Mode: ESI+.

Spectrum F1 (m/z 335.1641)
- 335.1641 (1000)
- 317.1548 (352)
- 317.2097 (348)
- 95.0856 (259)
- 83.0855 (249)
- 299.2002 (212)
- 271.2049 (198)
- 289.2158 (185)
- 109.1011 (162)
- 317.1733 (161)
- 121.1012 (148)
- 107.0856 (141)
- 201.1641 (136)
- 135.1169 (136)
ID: Ion formula probably C22H23O3+. (p = 0.83). RT 18.2 min.
Peaks: m/z 83.0855 C6H11+; m/z 95.0856 C7H11+; m/z 107.0856 C8H11+; m/z 109.1011 C8H13+; m/z 121.1012 C9H13+; m/z 135.1169 C10H15+; m/z 317.1548 C22H21O2+ loss of H2O; m/z 335.1641 C22H23O3+ precursor

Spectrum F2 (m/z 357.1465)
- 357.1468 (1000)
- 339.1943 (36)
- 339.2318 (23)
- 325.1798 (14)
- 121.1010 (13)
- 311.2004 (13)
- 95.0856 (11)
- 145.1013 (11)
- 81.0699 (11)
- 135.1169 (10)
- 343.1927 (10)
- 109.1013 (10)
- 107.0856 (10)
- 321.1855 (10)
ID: Low-mass fragments fit 145.1013 C11H13+, 135.1169 C10H15+, 121.1010 C9H13+, 109.1013 C8H13+, 107.0856 C8H11+, 95.0856 C7H11+, 81.0699 C6H9+. No confident formula. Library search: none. RT 18.4 min.

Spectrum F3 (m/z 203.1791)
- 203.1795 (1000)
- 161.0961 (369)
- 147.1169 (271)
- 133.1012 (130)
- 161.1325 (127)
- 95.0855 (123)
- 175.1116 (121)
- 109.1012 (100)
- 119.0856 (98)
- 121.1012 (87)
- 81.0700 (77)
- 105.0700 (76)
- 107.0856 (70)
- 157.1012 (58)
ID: The ion is C15H23+. (p = 1.00). RT 18.6 min.
Peaks: m/z 81.0700 C6H9+; m/z 95.0855 C7H11+; m/z 105.0700 C8H9+ loss of C7H14; m/z 107.0856 C8H11+ loss of C7H12; m/z 109.1012 C8H13+ loss of C7H10; m/z 119.0856 C9H11+ loss of C6H12; m/z 121.1012 C9H13+ loss of C6H10; m/z 133.1012 C10H13+ loss of C5H10; m/z 147.1169 C11H15+ loss of C4H8; m/z 161.1325 C12H17+ loss of C3H6; m/z 203.1795 C15H23+ precursor

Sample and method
Acquired on: Q Exactive HF
Preparation in this study: 1 L river water, solid-phase extraction on HLB disks, eluted with organic solvents, dried and resuspended in acetonitrile/water 10:90. LC-HRMS on Q Exactive HF, positive mode.
Study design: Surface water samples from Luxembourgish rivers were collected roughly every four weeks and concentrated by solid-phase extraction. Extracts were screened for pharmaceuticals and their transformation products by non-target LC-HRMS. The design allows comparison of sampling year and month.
Method: LC-HRMS Q Exactive HF, positive mode
Setting: river, Luxembourg monitoring
Extract: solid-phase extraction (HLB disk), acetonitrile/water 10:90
Material: river surface water
Data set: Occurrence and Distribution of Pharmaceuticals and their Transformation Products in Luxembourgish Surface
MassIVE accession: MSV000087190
